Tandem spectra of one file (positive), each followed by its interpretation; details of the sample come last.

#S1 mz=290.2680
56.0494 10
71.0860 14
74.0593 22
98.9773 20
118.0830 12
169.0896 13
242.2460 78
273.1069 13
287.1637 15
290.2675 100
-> Best ion formula, uncertain: C16H36NO3+.

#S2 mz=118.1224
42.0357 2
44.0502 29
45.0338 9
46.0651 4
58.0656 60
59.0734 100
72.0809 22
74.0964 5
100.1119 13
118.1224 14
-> [M+H]+ of C6H15NO, probably N,N-Diethylethanolamine, CCN(CC)CCO. Likely class: Organonitrogen compounds.
Structure candidates for C6H15NO [M+H]+, most likely first: N,N-Diethylethanolamine, CCN(CC)CCO (80%); none of these (20%)
Assigned peaks: m/z 118.1224 C6H16NO+ precursor; m/z 100.1119 C6H14N+; m/z 74.0964 C4H12N+; m/z 72.0809 C4H10N+; m/z 58.0656 C3H8N+; m/z 45.0338 C2H5O+; m/z 44.0502 C2H6N+

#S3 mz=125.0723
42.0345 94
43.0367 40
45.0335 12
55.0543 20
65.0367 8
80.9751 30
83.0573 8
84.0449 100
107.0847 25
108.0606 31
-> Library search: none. No formula scored well. By mass alone: 84.0449 C4H6NO+, 55.0543 C4H7+, 45.0335 C2H5O+, 42.0345 C2H4N+. Often a marker: 84.0449 (glutamate or glutamine fragment); isomers are possible.

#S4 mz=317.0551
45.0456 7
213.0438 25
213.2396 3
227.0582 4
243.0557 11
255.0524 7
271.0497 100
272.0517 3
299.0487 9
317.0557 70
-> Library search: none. Tentative formulas, best first: C13H14N2NaO4S+, score 0.09. Losses from the precursor: CH2O2 to 271.0497, C2H2O3 to 243.0557.

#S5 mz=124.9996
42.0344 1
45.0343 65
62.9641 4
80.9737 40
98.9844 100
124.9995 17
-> Ion C2H6O4P+, likely [M+H]+ of C2H5O4P; structure open.
Structure candidates, most likely first: O=P1(O)OCCO1 as [M+H]+ (39%); 2-Hydroxyethyl phosphate, O=P(O)(O)OCCO as [M+H-H2O]+ (8%); none of these (53%)
Assigned peaks: m/z 124.9995 C2H6O4P+ precursor; m/z 98.9844 H4O4P+; m/z 80.9737 H2O3P+; m/z 45.0343 C2H5O+

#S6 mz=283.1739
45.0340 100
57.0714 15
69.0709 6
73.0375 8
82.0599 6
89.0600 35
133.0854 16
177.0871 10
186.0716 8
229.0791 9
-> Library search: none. Tentative formulas, best first: C12H27O7+, score 0.43. By mass alone: 89.0600 C4H9O2+, 45.0340 C2H5O+. Often a marker: 89.0600 (polyethylene glycol unit); isomers are possible.

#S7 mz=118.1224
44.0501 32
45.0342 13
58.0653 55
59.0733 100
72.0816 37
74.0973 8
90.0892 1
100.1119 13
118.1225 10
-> [M+H]+ of C6H15NO, probably N,N-Diethylethanolamine, CCN(CC)CCO. Likely class: Organonitrogen compounds.
Structure candidates for C6H15NO [M+H]+, most likely first: N,N-Diethylethanolamine, CCN(CC)CCO (80%); none of these (20%)
Assigned peaks: m/z 118.1225 C6H16NO+ precursor; m/z 100.1119 C6H14N+; m/z 74.0973 C4H12N+; m/z 72.0816 C4H10N+; m/z 58.0653 C3H8N+; m/z 45.0342 C2H5O+; m/z 44.0501 C2H6N+

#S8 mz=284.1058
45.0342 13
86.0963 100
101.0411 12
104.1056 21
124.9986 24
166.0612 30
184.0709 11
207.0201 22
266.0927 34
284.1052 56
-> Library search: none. No formula scored well. By mass alone: 86.0963 C5H12N+, 45.0342 C2H5O+.

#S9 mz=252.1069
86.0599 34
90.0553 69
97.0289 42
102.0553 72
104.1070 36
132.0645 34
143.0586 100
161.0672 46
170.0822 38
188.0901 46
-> Best ion formula, uncertain: C9H18NO7+.
Structure candidates for C9H17NO7 [M+H]+, most likely first: N-(1-deoxy-fructopyranos-1-yl)-alanine betaine, CC(NCC1(O)OCC(O)C(O)C1O)C(=O)O (21%); N-(1-Deoxy-1-fructosyl)alanine, CC(NCC1(O)OC(CO)C(O)C1O)C(=O)O (12%); none of these (67%)
Assigned peaks: m/z 132.0645 C5H10NO3+; m/z 104.1070 C5H14NO+; m/z 102.0553 C4H8NO2+; m/z 97.0289 C5H5O2+; m/z 90.0553 C3H8NO2+; m/z 86.0599 C4H8NO+

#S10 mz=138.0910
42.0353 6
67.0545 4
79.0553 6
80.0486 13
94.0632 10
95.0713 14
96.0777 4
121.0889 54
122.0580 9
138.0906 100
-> Ion C8H12NO+, likely [M+H]+ of C8H11NO; structure open. This scan alone may not settle the call.
Structure candidates for C8H11NO [M+H]+, most likely first: CC1=CC=C(C=NO)CC1 (11%); CC1=CCC(C=NO)=CC1 (8%); none of these (81%)
Assigned peaks: m/z 138.0906 C8H12NO+ precursor; m/z 121.0889 C8H11N+•; m/z 80.0486 C5H6N+; m/z 67.0545 C5H7+

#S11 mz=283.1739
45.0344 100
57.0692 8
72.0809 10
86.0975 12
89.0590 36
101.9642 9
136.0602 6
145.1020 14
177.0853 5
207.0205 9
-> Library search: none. No formula scored well. By mass alone: 89.0590 C4H9O2+, 72.0809 C4H10N+, 57.0692 C4H9+, 45.0344 C2H5O+. Often a marker: 89.0590 (polyethylene glycol unit); isomers are possible.

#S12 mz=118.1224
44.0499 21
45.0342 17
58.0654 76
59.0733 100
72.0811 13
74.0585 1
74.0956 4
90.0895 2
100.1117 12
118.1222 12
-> [M+H]+ of C6H15NO, probably N,N-Diethylethanolamine, CCN(CC)CCO. Likely class: Organonitrogen compounds.
Structure candidates for C6H15NO [M+H]+, most likely first: N,N-Diethylethanolamine, CCN(CC)CCO (80%); none of these (20%)
Assigned peaks: m/z 118.1222 C6H16NO+ precursor; m/z 100.1117 C6H14N+; m/z 74.0956 C4H12N+; m/z 72.0811 C4H10N+; m/z 58.0654 C3H8N+; m/z 45.0342 C2H5O+; m/z 44.0499 C2H6N+

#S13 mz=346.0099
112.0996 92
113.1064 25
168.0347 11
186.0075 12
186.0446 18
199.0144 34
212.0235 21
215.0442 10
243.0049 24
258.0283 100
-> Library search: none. No formula scored well. By mass alone: 113.1064 C6H13N2+.

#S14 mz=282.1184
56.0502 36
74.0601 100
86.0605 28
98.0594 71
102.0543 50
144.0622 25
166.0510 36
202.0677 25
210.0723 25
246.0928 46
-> Best ion formula, uncertain: C10H20NO8+. Likely class: Carboxylic acids and derivatives.
Assigned peaks: m/z 102.0543 C4H8NO2+; m/z 98.0594 C5H8NO+; m/z 86.0605 C4H8NO+; m/z 74.0601 C3H8NO+; m/z 56.0502 C3H6N+

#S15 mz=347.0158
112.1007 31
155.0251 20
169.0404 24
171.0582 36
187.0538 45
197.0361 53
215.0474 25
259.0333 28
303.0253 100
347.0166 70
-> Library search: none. No formula scored well. Losses from the precursor: CO2 to 303.0253.

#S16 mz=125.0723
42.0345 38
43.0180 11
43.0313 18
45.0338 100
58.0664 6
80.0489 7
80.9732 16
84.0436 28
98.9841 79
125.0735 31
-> Ion C6H9N2O+, likely [M+H]+ of C6H8N2O; structure open.
Assigned peaks: m/z 84.0436 C4H6NO+; m/z 80.0489 C5H6N+; m/z 45.0338 C2H5O+; m/z 43.0180 C2H3O+; m/z 42.0345 C2H4N+

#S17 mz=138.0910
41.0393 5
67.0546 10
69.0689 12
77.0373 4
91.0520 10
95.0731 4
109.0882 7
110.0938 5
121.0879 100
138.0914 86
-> Ion C8H12NO+, likely [M+H]+ of C8H11NO; structure open.
Structure candidates, most likely first: 2,4,6-Trimethylpyridine 1-oxide, Cc1cc(C)[n+]([O-])c(C)c1 as [M+H]+ (25%); 1-hydroxy-2,4,5-trimethylpyridin-1-ium, Cc1cc(C)[n+](O)cc1C as [M]+ (13%); 1-hydroxy-2,3,6-trimethylpyridin-1-ium, Cc1ccc(C)[n+](O)c1C as [M]+ (9%); 1-hydroxy-2,3,4-trimethylpyridin-1-ium, Cc1cc[n+](O)c(C)c1C as [M]+ (7%); 2,3,5-trimethyl-1-oxidopyridin-1-ium, Cc1cc(C)c(C)[n+]([O-])c1 as [M+H]+ (4%); none of these (42%)
Assigned peaks: m/z 138.0914 C8H12NO+ precursor; m/z 121.0879 C8H11N+•; m/z 69.0689 C5H9+; m/z 67.0546 C5H7+; m/z 41.0393 C3H5+

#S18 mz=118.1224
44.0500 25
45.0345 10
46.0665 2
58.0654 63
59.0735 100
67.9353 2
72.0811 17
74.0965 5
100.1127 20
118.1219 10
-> [M+H]+ of C6H15NO, probably N,N-Diethylethanolamine, CCN(CC)CCO. Likely class: Organonitrogen compounds.
Structure candidates for C6H15NO [M+H]+, most likely first: N,N-Diethylethanolamine, CCN(CC)CCO (80%); none of these (20%)
Assigned peaks: m/z 118.1219 C6H16NO+ precursor; m/z 100.1127 C6H14N+; m/z 74.0965 C4H12N+; m/z 72.0811 C4H10N+; m/z 58.0654 C3H8N+; m/z 44.0500 C2H6N+

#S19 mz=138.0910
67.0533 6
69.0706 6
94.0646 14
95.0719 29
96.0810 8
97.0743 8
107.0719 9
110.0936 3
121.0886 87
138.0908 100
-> Ion C8H12NO+, likely [M+H]+ of C8H11NO; structure open.
Structure candidates, most likely first: 2,4,6-Trimethylpyridine 1-oxide, Cc1cc(C)[n+]([O-])c(C)c1 as [M+H]+ (25%); 1-hydroxy-2,4,5-trimethylpyridin-1-ium, Cc1cc(C)[n+](O)cc1C as [M]+ (13%); 1-hydroxy-2,3,6-trimethylpyridin-1-ium, Cc1ccc(C)[n+](O)c1C as [M]+ (9%); 1-hydroxy-2,3,4-trimethylpyridin-1-ium, Cc1cc[n+](O)c(C)c1C as [M]+ (7%); 2,3,5-trimethyl-1-oxidopyridin-1-ium, Cc1cc(C)c(C)[n+]([O-])c1 as [M+H]+ (4%); none of these (42%)
Assigned peaks: m/z 138.0908 C8H12NO+ precursor; m/z 121.0886 C8H11N+•; m/z 107.0719 C7H9N+•; m/z 96.0810 C6H10N+; m/z 94.0646 C6H8N+; m/z 69.0706 C5H9+; m/z 67.0533 C5H7+

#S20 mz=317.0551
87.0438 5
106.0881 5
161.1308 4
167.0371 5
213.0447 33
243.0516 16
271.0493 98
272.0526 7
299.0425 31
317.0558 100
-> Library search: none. Tentative formulas, best first: C10H13N4O6S+, score 0.18. Losses from the precursor: CH2O2 to 271.0493. By mass alone: 87.0438 C4H7O2+.

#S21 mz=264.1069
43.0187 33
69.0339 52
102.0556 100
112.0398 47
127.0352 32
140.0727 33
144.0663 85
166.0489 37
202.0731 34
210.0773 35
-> Best ion formula, uncertain: C10H18NO7+.
Structure candidates, most likely first: O=C1CC(OC2OC(CO)C(O)C(O)C2O)CN1 as [M+H]+ (9%); O-(alpha-mannosyl)-threonine, CC(OC1OC(CO)C(O)C(O)C1O)C(N)C(=O)O as [M+H-H2O]+ (5%); CC(OCC1OC(O)C(O)C(O)C1O)C(N)C(=O)O as [M+H-H2O]+ (4%); none of these (82%)
Assigned peaks: m/z 166.0489 C8H8NO3+; m/z 144.0663 C6H10NO3+; m/z 112.0398 C5H6NO2+; m/z 102.0556 C4H8NO2+; m/z 69.0339 C4H5O+; m/z 43.0187 C2H3O+

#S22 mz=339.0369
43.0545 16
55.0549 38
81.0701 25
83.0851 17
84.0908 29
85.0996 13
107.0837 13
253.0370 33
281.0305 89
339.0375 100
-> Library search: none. No formula scored well. Losses from the precursor: C3H2O3 to 253.0370. By mass alone: 83.0851 C6H11+, 81.0701 C6H9+, 55.0549 C4H7+, 43.0545 C3H7+.

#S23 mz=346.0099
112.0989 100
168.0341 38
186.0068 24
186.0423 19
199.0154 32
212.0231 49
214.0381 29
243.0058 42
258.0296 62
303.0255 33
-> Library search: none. No formula scored well.

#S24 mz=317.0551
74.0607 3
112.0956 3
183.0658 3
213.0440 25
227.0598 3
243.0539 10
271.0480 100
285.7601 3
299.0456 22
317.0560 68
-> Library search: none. Tentative formulas, best first: C10H13N4O6S+, score 0.30. Losses from the precursor: H2O to 299.0456.

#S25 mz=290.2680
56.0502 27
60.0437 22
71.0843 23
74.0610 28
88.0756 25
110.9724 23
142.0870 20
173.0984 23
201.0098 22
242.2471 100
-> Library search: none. Tentative formulas, best first: C16H36NO3+, score 0.33. By mass alone: 88.0756 C4H10NO+, 60.0437 C2H6NO+, 56.0502 C3H6N+.

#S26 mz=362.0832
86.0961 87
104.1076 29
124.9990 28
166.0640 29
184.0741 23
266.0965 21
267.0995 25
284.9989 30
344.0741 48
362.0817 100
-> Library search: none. Tentative formulas, best first: C13H20N3O5S2+, score 0.13. Losses from the precursor: H2O to 344.0741. By mass alone: 104.1076 C5H14NO+, 86.0961 C5H12N+. Often a marker: 104.1076 (choline); isomers are possible.

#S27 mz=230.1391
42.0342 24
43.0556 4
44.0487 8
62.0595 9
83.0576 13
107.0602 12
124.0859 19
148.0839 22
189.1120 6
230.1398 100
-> Best ion formula, uncertain: C12H16N5+. This spectrum alone may not be enough to confirm it.
Assigned peaks: m/z 230.1398 C12H16N5+ precursor; m/z 124.0859 C6H10N3+; m/z 107.0602 C6H7N2+; m/z 44.0487 C2H6N+; m/z 42.0342 C2H4N+

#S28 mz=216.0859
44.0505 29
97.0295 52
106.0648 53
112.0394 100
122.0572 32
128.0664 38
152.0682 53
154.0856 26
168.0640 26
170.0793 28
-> Best ion formula, uncertain: C9H14NO5+.
Structure candidates for C9H13NO5 [M+H]+, most likely first: CC1=NC(C(=O)CC(CO)C(=O)O)CO1 (8%); O=C1OCC(O)C(=O)C1=CNCCCO (in silico) (4%); 4-acetyl-3-(carboxymethyl)pyrrolidine-2-carboxylic acid, CC(=O)C1CNC(C(=O)O)C1CC(=O)O (4%); none of these (84%)
Assigned peaks: m/z 154.0856 C8H12NO2+; m/z 112.0394 C5H6NO2+; m/z 106.0648 C7H8N+

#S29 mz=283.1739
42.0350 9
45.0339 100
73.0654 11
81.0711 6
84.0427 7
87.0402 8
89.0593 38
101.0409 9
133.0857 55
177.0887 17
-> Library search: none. Tentative formulas, best first: C12H27O7+, score 0.57. The first would be C12H26O7 as [M+H]+. Under C12H27O7+: assigned ions: 133.0857 C6H13O3+, 89.0593 C4H9O2+, 73.0654 C4H9O+, 45.0339 C2H5O+.

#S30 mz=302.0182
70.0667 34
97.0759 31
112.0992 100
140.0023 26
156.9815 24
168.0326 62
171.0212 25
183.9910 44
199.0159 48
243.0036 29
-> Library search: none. No formula scored well. By mass alone: 97.0759 C5H9N2+.

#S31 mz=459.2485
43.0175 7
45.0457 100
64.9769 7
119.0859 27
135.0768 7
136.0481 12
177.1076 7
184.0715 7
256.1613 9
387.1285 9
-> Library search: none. No formula scored well. By mass alone: 119.0859 C9H11+, 43.0175 C2H3O+.

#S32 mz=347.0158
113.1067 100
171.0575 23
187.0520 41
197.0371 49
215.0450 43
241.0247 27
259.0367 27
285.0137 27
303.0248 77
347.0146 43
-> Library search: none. No formula scored well. By mass alone: 113.1067 C6H13N2+.

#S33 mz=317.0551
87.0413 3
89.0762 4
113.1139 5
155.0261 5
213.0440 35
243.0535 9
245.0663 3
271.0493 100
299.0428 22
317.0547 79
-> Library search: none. Tentative formulas, best first: C10H13N4O6S+, score 0.27. Losses from the precursor: CH2O2 to 271.0493.

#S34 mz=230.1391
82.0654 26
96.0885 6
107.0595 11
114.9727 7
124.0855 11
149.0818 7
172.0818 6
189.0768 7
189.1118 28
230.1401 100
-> Best ion formula, uncertain: C12H16N5+. This spectrum alone may not be enough to confirm it.

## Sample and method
Species: Homo sapiens
Mass spectrometer: 6545 Q-TOF LC/MS
Study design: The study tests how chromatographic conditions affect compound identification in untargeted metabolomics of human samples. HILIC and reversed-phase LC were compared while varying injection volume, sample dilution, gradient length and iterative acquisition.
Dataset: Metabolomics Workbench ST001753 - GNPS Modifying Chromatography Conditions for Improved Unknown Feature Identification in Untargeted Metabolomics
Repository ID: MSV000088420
